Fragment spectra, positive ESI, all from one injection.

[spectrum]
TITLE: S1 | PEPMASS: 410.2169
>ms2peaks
120.0812 999 C8H10N+
121.0861 129
123.0429 50
149.0595 75
155.1094 46
166.0865 482 C9H12NO2+
167.0934 64 C6H15O5+
195.0996 60
249.1097 51
253.1060 56
253.1425 60
Annotation: Ion formula probably C21H32NO7+. Retention 33 s.

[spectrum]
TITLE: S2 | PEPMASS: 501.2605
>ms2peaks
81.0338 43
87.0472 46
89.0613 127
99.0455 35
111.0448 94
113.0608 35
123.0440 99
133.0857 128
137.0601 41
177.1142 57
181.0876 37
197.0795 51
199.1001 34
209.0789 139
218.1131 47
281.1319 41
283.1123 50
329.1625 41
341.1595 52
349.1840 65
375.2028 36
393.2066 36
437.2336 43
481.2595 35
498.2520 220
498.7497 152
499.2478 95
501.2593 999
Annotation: Low-mass fragments fit 113.0608 C6H9O2+, 111.0448 C6H7O2+, 99.0455 C5H7O2+. Retention 249 s.

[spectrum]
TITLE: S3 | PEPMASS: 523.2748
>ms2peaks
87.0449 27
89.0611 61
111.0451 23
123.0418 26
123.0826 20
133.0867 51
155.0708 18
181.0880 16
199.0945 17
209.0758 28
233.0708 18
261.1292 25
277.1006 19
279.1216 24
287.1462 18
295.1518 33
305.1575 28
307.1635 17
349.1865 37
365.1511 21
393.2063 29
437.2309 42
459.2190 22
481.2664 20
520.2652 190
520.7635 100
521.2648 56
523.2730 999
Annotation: Precursor loses C2H2O to 481.2664. Low-mass fragments fit 111.0451 C6H7O2+, 89.0611 C4H9O2+, 87.0449 C4H7O2+. Possible markers: 89.0611 (polyethylene glycol unit). Retention 251 s.

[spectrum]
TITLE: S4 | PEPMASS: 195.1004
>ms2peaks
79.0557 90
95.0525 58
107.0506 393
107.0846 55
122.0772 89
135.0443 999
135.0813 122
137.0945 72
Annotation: Low-mass fragments fit 135.0813 C9H11O+. Retention 299 s.

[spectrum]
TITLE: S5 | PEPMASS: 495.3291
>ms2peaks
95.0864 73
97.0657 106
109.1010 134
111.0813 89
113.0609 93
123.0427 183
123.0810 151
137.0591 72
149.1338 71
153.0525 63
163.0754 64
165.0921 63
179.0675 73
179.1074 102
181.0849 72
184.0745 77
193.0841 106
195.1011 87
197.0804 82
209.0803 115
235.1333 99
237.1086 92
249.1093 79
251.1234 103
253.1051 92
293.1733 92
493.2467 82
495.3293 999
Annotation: Low-mass fragments fit 149.1338 C11H17+, 113.0609 C6H9O2+, 111.0813 C7H11O+, 97.0657 C6H9O+, 95.0864 C7H11+. Retention 533 s.

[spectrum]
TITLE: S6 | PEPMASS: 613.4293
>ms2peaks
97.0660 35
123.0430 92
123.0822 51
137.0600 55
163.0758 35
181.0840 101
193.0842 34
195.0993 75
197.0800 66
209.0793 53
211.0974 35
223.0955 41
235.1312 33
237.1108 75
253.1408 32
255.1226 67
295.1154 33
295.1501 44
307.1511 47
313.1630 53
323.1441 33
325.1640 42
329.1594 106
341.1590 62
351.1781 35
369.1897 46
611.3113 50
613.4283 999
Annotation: Low-mass fragments fit 97.0660 C6H9O+. Retention 536 s.

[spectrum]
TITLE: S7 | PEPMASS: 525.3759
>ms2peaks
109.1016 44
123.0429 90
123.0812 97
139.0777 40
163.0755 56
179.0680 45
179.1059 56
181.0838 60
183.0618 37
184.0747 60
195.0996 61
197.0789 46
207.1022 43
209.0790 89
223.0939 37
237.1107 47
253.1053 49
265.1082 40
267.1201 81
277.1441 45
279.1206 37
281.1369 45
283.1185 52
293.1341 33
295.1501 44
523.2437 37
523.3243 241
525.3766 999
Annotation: Low-mass fragments fit 109.1016 C8H13+. Retention 540 s.

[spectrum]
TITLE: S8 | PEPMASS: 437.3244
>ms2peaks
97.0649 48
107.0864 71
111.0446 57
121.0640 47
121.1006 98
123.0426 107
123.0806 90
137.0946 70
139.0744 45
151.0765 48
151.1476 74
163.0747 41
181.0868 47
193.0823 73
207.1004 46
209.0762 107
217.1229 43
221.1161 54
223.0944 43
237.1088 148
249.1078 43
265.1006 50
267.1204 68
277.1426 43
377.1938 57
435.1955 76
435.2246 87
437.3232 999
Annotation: Low-mass fragments fit 107.0864 C8H11+. Retention 541 s.

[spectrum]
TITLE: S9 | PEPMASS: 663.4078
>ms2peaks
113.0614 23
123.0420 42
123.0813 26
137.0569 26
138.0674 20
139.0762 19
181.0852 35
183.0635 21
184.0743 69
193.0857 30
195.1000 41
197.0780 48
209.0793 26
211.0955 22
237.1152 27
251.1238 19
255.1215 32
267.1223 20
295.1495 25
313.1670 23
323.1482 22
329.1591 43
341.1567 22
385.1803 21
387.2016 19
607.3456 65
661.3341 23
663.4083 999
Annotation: Unknown. Retention 580 s.

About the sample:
Species named by the depositors: Homo sapiens
Acquired on: maXis
Study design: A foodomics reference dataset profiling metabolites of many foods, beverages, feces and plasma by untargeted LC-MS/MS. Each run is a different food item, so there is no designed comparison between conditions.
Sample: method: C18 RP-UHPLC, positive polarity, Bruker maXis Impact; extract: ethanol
Project: CIAO C18-LC-MS/MS Positive Polarity
